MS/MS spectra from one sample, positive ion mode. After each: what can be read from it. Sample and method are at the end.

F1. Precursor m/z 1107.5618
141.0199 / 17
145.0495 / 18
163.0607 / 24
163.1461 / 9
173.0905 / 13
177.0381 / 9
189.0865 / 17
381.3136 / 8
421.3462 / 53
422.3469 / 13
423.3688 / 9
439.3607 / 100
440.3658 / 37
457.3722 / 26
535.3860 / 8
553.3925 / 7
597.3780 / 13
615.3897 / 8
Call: Assigned ions: 439.3607 C30H47O2+, 421.3462 C30H45O+. Tentatively Soyasaponin A2, CC1(C)CC2C3=CCC4C5(C)CCC(OC6OC(C(=O)O)C(O)C(O)C6OC6OC(CO)C(O)C(O)C6O)C(C)(CO)C5CCC4(C)C3(C)CCC2(C)C(OC2OCC(O)C(OC3OC(CO)C(O)C(O)C3O)C2O)C1O or a related isomer (C53H86O24, [M+H]+). Confidence 0.54. Elutes at 3.9 min.
Chance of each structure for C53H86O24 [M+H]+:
54% Soyasaponin A2, CC1(C)CC2C3=CCC4C5(C)CCC(OC6OC(C(=O)O)C(O)C(O)C6OC6OC(CO)C(O)C(O)C6O)C(C)(CO)C5CCC4(C)C3(C)CCC2(C)C(OC2OCC(O)C(OC3OC(CO)C(O)C(O)C3O)C2O)C1O
15% CC1(C)CC2C3=CCC4C5(C)CCC(OC6OC(C(=O)O)C(O)C(O)C6OC6OC(CO)C(O)C(O)C6O)C(C)(CO)C5CCC4(C)C3(C)CCC2(C)C(OC2OCC(O)C(O)C2OC2OC(CO)C(O)C(O)C2O)C1O
10% CC1(C)CC2C3=CCC4C5(C)CCC(OC6OC(C(=O)O)C(O)C(O)C6OC6OC(CO)C(O)C(O)C6OC6OC(CO)C(O)C(O)C6O)C(C)(CO)C5CCC4(C)C3(C)CCC2(C)C(OC2OCC(O)C(O)C2O)C1O
21% something else

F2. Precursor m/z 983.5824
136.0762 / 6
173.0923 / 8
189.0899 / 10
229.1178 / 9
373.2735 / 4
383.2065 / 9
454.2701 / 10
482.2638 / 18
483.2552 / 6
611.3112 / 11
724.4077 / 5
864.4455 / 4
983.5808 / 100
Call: Ion formula probably C48H80N8NaO12+. This ion alone may not settle the call. Confidence 0.64. Elutes at 4.1 min.

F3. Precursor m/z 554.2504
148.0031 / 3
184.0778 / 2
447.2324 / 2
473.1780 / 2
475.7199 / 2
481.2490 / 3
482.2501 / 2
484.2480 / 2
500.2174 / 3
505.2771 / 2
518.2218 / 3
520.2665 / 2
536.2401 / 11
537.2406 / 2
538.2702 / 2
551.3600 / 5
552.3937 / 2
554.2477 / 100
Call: Neutral losses: H2O to 536.2401, 3 H2O to 500.2174. No formula scored well. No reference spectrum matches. Elutes at 4.5 min.

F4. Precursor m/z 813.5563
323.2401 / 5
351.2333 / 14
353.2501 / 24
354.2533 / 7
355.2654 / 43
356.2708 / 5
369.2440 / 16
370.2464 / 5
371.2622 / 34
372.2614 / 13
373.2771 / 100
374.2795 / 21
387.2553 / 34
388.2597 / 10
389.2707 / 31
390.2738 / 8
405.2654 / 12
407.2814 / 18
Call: Ion formula probably C48H77O10+. Confidence 0.71. Elutes at 4.7 min.

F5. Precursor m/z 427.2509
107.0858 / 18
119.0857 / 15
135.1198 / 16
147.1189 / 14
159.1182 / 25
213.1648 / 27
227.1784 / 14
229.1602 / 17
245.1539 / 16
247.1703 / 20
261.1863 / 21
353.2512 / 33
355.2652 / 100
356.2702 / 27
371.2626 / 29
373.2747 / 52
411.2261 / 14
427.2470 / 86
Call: Neutral losses: C2H2O3 to 353.2512. Likely 3a-7,12-diketo-cholanic-acid, CC(CCC(=O)O)C1CCC2C3C(=O)CC4CC(O)CCC4(C)C3CC(=O)C12C or a close isomer (C24H36O5, [M+Na]+). Class: Steroids and steroid derivatives. This ion alone may not settle the call. Confidence 0.76. Elutes at 4.7 min.

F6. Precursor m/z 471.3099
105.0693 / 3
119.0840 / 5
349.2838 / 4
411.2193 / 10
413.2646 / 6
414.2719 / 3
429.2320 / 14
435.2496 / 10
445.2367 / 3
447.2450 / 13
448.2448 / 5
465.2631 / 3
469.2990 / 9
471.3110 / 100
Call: The ion is C27H44NaO5+. This ion alone may not settle the call. Elutes at 5.8 min.

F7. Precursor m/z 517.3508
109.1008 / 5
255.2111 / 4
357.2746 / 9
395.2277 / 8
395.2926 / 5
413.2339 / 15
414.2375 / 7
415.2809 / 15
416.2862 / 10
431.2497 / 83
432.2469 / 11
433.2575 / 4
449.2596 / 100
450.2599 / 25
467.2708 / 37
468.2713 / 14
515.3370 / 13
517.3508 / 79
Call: Ion formula probably C29H50NaO6+. Some main peaks are unassigned, so the spectrum may be mixed. Elutes at 5.9 min.

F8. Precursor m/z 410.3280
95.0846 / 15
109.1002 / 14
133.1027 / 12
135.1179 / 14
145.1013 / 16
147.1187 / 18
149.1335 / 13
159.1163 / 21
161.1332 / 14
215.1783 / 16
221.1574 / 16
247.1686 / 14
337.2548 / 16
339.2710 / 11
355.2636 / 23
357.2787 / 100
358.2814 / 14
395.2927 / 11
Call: Ion C24H44NO4+, likely [M+NH4]+ of C24H40O4; structure open. Class: Steroids and steroid derivatives. Confidence 0.84. Elutes at 6.1 min.
Chance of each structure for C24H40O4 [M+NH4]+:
11% Hyodeoxycholic acid, CC(CCC(=O)O)C1CCC2C3CC(O)C4CC(O)CCC4(C)C3CCC12C
6% Deoxycholic acid, CC(CCC(=O)O)C1CCC2C3CCC4CC(O)CCC4(C)C3CC(O)C12C
5% Avideoxycholic acid, CC(CCC(=O)O)C1C(O)CC2C3CCC4CC(O)CCC4(C)C3CCC21C
78% something else

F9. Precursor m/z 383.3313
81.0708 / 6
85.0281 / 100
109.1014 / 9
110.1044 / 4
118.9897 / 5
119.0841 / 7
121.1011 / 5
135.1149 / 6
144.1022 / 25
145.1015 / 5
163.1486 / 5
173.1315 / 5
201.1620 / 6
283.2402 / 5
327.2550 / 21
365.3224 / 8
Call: Small ions: 81.0708 C6H9+. Ranked ion formulas (unconfirmed): C22H43N2O3+, score 0.64. If right, neutral C22H42N2O3, [M+H]+. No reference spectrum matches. Elutes at 6.1 min.

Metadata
Organism: Acinonyx jubatus
MS platform: maXis
Run details: health: healthy; material: feces
Dataset: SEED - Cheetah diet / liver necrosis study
